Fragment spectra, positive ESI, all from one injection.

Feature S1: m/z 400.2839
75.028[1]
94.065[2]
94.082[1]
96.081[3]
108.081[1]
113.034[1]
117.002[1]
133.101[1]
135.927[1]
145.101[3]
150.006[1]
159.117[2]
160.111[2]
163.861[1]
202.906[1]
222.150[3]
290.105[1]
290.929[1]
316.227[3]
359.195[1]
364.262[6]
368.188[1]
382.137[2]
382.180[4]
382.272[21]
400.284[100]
Tentative composition C25H38NO3+. A better scan would help confirm this. (p = 0.83). Retention 220 s.
Assigned peaks: 94.065: C6H8N+; 96.081: C6H10N+; 108.081: C7H10N+; 133.101: C10H13+; 145.101: C11H13+; 159.117: C12H15+; 160.111: C11H14N+; 364.262: C25H34NO+ (loss of 2 H2O); 382.272: C25H36NO2+ (loss of H2O); 400.284: C25H38NO3+ precursor

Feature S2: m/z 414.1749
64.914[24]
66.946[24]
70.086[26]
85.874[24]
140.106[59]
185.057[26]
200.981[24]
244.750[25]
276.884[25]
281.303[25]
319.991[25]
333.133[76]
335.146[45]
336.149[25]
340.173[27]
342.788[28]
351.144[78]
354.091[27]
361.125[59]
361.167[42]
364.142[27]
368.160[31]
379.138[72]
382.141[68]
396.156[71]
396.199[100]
Tentative composition C19H28NO9+. A better scan would help confirm this. Retention 229 s.

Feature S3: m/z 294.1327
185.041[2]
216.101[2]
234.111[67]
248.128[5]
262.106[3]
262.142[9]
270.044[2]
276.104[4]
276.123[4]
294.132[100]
C15H20NO5+; most likely C15H19NO5 as [M+H]+. No structure assigned. (p = 0.72). Retention 255 s.
Assigned peaks: 234.111: C13H16NO3+ (loss of C2H4O2); 248.128: C14H18NO3+ (loss of CH2O2); 262.106: C14H16NO4+ (loss of CH4O); 276.123: C15H18NO4+ (loss of H2O); 294.132: C15H20NO5+ precursor

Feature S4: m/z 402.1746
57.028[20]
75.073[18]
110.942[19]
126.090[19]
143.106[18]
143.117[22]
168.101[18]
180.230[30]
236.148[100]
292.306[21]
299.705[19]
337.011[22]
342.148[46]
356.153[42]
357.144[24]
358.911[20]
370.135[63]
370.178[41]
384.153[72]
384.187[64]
Small ions: 168.101 C9H14NO2+, 143.106 C8H15O2+. Retention 245 s.

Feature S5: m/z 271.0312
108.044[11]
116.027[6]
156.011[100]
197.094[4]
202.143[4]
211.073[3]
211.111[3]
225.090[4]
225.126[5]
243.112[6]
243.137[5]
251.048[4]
[M+H]+ of C9H10N4O2S2, probably sulfamethizole, Cc1nnc(NS(=O)(=O)c2ccc(N)cc2)s1. Likely class: Benzene and substituted derivatives. (p = 0.81). Retention 223 s.
Chance of each structure for C9H10N4O2S2 [M+H]+: sulfamethizole, Cc1nnc(NS(=O)(=O)c2ccc(N)cc2)s1 (0.81); Cc1nsc(NS(=O)(=O)c2ccc(N)cc2)n1 (0.09); none of these (0.10)
Assigned peaks: 108.044: C6H6NO+; 116.027: C3H6N3S+; 156.011: C6H6NO2S+ from *S(=O)(=O)c1ccc(N)cc1

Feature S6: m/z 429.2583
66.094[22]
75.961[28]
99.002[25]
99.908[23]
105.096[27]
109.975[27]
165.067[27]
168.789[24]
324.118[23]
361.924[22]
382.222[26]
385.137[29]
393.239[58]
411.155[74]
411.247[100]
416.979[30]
Composition C21H37N2O7+; not identified further. A better scan would help confirm this. Retention 224 s.

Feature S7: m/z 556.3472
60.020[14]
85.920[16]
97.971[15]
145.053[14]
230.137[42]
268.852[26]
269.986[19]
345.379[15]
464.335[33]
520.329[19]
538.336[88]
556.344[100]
Candidate ion formulas, none certain: C29H50NO9+ (39% of fragment height). Top candidate: [M+H]+ of C29H49NO9. Assuming C29H50NO9+: fragment formulas: 538.336 C29H48NO8+, 464.335 C27H46NO5+, 230.137 C11H20NO4+. Losses from the precursor: H2O to 538.336. Retention 248 s.

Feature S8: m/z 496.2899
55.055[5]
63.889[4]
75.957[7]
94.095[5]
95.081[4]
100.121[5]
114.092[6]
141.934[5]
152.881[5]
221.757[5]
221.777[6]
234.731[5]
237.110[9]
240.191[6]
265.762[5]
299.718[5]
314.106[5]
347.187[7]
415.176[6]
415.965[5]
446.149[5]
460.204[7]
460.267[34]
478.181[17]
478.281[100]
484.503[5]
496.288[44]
Tentative composition C26H42NO8+. Another ion of the same compound would help confirm this. Retention 236 s.

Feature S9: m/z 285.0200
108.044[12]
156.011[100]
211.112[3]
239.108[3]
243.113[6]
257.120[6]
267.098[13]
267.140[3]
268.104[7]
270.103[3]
[M+H]+ of C10H9ClN4O2S, probably Sulfachloropyridazine, Nc1ccc(S(=O)(=O)Nc2ccc(Cl)nn2)cc1. Likely class: Benzene and substituted derivatives. A better scan would help confirm this. (p = 0.73). Retention 249 s.
Chance of each structure for C10H9ClN4O2S [M+H]+: Sulfachloropyridazine, Nc1ccc(S(=O)(=O)Nc2ccc(Cl)nn2)cc1 (0.73); Sulfaclozine, Nc1ccc(S(=O)(=O)Nc2cncc(Cl)n2)cc1 (0.10); none of these (0.17)
Assigned peaks: 108.044: C6H6NO+; 156.011: C6H6NO2S+ from *S(=O)(=O)c1ccc(N)cc1

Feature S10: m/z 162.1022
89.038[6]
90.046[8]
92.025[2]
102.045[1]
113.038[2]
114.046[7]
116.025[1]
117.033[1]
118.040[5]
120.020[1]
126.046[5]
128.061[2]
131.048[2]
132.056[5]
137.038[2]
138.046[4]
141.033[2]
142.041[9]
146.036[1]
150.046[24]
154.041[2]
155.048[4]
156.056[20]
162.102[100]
Small ions: 89.038 C7H5+. Retention 227 s.

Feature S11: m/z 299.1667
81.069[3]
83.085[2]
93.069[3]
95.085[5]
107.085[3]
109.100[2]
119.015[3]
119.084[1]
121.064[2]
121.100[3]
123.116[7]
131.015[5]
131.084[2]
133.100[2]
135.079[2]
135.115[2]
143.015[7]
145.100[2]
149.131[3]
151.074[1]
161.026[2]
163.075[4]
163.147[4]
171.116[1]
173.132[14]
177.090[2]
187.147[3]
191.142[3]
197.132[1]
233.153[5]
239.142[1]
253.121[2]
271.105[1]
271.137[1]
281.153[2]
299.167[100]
Tentative composition C16H27O3S+. (p = 0.75). Retention 243 s.
Assigned peaks: 81.069: C6H9+; 83.085: C6H11+; 93.069: C7H9+; 95.085: C7H11+; 107.085: C8H11+; 109.100: C8H13+; 119.015: C4H7O2S+; 119.084: C9H11+; 121.064: C8H9O+; 121.100: C9H13+; 123.116: C9H15+; 131.015: C5H7O2S+; 131.084: C10H11+; 135.079: C9H11O+; 135.115: C10H15+; 143.015: C6H7O2S+; 145.100: C11H13+; 149.131: C11H17+; 151.074: C9H11O2+; 161.026: C6H9O3S+; 163.075: C10H11O2+; 163.147: C12H19+; 171.116: C13H15+; 173.132: C13H17+; 177.090: C11H13O2+; 187.147: C14H19+; 191.142: C13H19O+; 197.132: C15H17+; 233.153: C15H21O2+ (loss of CH6OS); 299.167: C16H27O3S+ precursor

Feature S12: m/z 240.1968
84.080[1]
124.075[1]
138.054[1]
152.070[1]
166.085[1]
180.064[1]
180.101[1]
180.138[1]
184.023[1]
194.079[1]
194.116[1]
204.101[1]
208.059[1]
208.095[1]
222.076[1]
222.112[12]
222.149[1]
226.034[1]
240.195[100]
Small ions: 84.080 C5H10N+. Retention 215 s.

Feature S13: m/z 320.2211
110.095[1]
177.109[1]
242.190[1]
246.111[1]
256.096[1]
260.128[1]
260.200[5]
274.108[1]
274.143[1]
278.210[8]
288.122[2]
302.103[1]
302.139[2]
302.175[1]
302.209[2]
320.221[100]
C19H30NO3+; most likely C19H29NO3 as [M+H]+. No structure assigned. A better scan would help confirm this. (p = 0.73). Retention 244 s.
Assigned peaks: 110.095: C7H12N+; 242.190: C17H24N+ (loss of C2H6O3); 260.200: C17H26NO+ (loss of C2H4O2); 278.210: C17H28NO2+ (loss of C2H2O); 320.221: C19H30NO3+ precursor

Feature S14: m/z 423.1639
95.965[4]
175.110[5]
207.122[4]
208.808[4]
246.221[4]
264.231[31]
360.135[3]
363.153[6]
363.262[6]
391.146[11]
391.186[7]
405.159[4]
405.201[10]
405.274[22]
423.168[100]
Tentative composition C21H27O9+. This spectrum alone may not be enough to confirm it. Retention 253 s.

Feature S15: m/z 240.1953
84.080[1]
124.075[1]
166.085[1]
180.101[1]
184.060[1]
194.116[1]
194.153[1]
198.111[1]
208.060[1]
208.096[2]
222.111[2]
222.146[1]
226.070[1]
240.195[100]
Tentative composition C14H26NO2+. This spectrum alone may not be enough to confirm it. Retention 237 s.

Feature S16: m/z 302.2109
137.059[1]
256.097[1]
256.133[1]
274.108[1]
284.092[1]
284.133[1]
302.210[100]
Tentative composition C19H28NO2+. A better scan would help confirm this. Retention 241 s.

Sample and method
Source given for the study: environmental samples
Instrument: LTQ Orbitrap Elite
This injection: extract: PPL solid-phase extraction; material: seawater dissolved organic matter; method: positive mode DDA LC-MS/MS, LTQ Orbitrap Elite; setting: coastal pier, diel sampling
Data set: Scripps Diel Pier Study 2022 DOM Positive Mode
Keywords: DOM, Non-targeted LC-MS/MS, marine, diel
